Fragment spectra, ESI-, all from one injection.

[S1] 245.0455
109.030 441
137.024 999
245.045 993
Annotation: Ion C13H9O5-, likely [M-H]- of C13H10O5; structure open. (p = 0.95).
Fragment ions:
245.045 = C13H9O5- precursor
137.024 = C7H5O3- loss of C6H4O2
109.030 = C6H5O2- loss of C7H4O3

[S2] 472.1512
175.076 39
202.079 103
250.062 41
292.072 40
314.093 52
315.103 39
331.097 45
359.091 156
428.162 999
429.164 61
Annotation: Neutral losses: CO2 to 428.162. Formula candidates: C26H22N3O6-, score 0.62. The first would be C26H23N3O6 as [M-H]-. Under C26H22N3O6-: assigned ions: 428.162 C25H22N3O4-, 331.097 C21H15O4-, 314.093 C19H12N3O2-, 292.072 C16H10N3O3-, 250.062 C14H8N3O2-.

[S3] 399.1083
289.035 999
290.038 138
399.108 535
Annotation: Ion C21H19O8-, likely [M-H]- of C21H20O8; structure open. This scan alone may not settle the call. (p = 0.81).
Fragment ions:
399.108 = C21H19O8- precursor
289.035 = C14H9O7- loss of C7H10O

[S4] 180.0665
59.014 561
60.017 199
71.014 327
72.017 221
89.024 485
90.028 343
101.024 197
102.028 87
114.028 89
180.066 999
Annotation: By mass alone: 101.024 C4H5O3-, 71.014 C3H3O2-, 59.014 C2H3O2-.

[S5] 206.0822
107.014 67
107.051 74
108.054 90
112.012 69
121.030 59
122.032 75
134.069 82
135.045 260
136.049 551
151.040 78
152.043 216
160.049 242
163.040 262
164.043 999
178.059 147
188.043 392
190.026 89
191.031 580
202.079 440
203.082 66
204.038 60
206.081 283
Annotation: By mass alone: 107.051 C7H7O-.

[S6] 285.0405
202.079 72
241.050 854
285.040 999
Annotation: Ion formula C15H9O6-; adduct and structure open. (p = 0.98).
Fragment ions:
285.040 = C15H9O6- precursor
241.050 = C14H9O4- loss of CO2

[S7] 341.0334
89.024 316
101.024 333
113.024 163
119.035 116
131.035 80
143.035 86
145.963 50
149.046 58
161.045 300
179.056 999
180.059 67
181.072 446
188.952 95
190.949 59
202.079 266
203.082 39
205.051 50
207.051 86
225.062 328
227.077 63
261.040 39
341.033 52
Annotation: Ion formula C14H13O8S-; adduct and structure open. This scan alone may not settle the call.

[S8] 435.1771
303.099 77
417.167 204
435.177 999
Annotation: Ion C21H27N2O8-, likely [M-H]- of C21H28N2O8; structure open. Likely class: Carboxylic acids and derivatives. This scan alone may not settle the call. (p = 0.89).
Fragment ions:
435.177 = C21H27N2O8- precursor
417.167 = C21H25N2O7- loss of H2O
303.099 = C15H15N2O5- loss of C6H12O3

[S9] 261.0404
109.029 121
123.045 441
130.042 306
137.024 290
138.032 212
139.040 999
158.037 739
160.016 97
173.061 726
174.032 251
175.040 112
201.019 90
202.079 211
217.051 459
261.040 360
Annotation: Ion formula C13H9O6-; adduct and structure open. (p = 1.00).
Fragment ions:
261.040 = C13H9O6- precursor
217.051 = C12H9O4- loss of CO2
175.040 = C10H7O3- loss of C3H2O3
174.032 = C10H6O3-•
173.061 = C11H9O2- loss of C2O4
158.037 = C10H6O2-•
138.032 = C7H6O3-•
137.024 = C7H5O3- loss of C6H4O3
130.042 = C9H6O-•
109.029 = C6H5O2- loss of C7H4O4

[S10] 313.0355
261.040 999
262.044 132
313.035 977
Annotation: Ion formula C16H9O7-; adduct and structure open. This scan alone may not settle the call.

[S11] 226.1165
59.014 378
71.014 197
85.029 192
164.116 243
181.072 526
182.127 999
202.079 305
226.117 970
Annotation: Ion formula C12H17O4-; adduct and structure open. The selected precursor is its M+1 isotope peak.

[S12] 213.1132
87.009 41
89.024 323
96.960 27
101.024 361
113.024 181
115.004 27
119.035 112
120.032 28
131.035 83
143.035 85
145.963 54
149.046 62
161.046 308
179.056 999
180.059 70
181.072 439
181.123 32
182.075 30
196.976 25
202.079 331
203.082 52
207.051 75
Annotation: Ion formula C11H17O4-; adduct and structure open. This scan alone may not settle the call. Some main peaks are unassigned, so the spectrum may be mixed.

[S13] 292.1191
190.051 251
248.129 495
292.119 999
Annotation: Ion C15H18NO5-, likely [M-H]- of C15H19NO5; structure open. (p = 0.94).
Fragment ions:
292.119 = C15H18NO5- precursor
248.129 = C14H18NO3- loss of CO2
190.051 = C10H8NO3- loss of C5H10O2

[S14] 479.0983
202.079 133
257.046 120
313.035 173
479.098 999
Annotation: Best ion formula, uncertain: C25H19O10-. (p = 0.79).
Fragment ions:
479.098 = C25H19O10- precursor
313.035 = C16H9O7- loss of C9H10O3
257.046 = C14H9O5-
Possible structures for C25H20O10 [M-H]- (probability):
2,3-Dehydrosilychristin, COc1cc(C2Oc3c(O)cc(-c4oc5cc(O)cc(O)c5c(=O)c4O)cc3C2CO)ccc1O, p=0.15
COc1cc(C2Oc3c(O)ccc(-c4oc5cc(O)cc(O)c5c(=O)c4O)c3C2CO)ccc1O, p=0.03
something else, p=0.82

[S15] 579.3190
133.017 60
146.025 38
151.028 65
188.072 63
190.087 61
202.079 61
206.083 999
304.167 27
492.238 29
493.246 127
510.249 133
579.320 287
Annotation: Formula candidates: C32H43N4O6-, score 0.24.

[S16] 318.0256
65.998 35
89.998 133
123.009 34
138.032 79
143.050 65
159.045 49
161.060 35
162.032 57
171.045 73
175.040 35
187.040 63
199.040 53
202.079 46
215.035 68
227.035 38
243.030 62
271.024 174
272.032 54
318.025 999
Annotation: Ion C14H8NO8-, likely [M-H]- of C14H9NO8; structure open.

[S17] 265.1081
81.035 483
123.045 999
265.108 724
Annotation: Ion C14H17O5-, likely [M-H]- of C14H18O5; structure open. This scan alone may not settle the call. (p = 0.85).
Fragment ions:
265.108 = C14H17O5- precursor
123.045 = C7H7O2- loss of C7H10O3
81.035 = C5H5O- loss of C9H12O4

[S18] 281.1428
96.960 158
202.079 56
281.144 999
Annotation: Ion C12H25O5S-, likely [M-H]- of C12H26O5S; structure open. (p = 0.83).
Fragment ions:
281.144 = C12H25O5S- precursor
96.960 = HO4S- loss of C12H24O

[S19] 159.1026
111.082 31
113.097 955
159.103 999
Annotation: Ion formula C8H15O3-; adduct and structure open. (p = 1.00).
Fragment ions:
159.103 = C8H15O3- precursor
113.097 = C7H13O- loss of CH2O2

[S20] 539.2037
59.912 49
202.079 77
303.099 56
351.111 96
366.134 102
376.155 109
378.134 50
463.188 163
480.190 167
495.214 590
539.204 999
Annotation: Neutral losses: CO2 to 495.214. Formula candidates: C28H31N2O9-, score 0.69. The first would be C28H32N2O9 as [M-H]-. Under C28H31N2O9-: fragments: 495.214 C27H31N2O7-, 463.188 C26H27N2O6-, 378.134 C22H20NO5-, 376.155 C23H22NO4-, 366.134 C21H20NO5-, 303.099 C15H15N2O5-.

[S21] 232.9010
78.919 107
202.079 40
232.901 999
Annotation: Ion C7H3BrClO2-, likely [M-H]- of C7H4BrClO2; structure open. (p = 0.96).
Fragment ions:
232.901 = C7H3BrClO2- precursor
78.919 = Br- loss of C7H3ClO2
Possible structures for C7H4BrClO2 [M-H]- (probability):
2-bromo-5-chlorobenzoic acid, O=C(O)c1cc(Cl)ccc1Br, p=0.08
2-bromo-6-chlorobenzoic acid, O=C(O)c1c(Cl)cccc1Br, p=0.06
something else, p=0.86

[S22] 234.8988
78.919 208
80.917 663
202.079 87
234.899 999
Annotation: Best ion formula, uncertain: C7H3BrClO2-. The selected precursor is its M+2 isotope peak.
